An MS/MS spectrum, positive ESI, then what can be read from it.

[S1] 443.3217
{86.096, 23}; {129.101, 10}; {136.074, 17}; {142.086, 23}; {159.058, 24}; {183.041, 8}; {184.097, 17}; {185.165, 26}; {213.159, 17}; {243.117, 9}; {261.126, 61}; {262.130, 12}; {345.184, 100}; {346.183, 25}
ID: Small ions: 142.086 C7H12NO2+, 86.096 C5H12N+. Often a marker: 86.096 (leucine or isoleucine immonium); isomers are possible. RT 3.5 min.

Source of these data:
Sample origin: Mus musculus
MS platform: maXis
Run details: health: healthy; material: feces; extract: 50% methanol; treatment: Salmonella infection; method: C18 reverse phase, positive ESI, Bruker maXis Impact; time: day 10; sex: male
Title: SEED - Mouse Fecal Samples
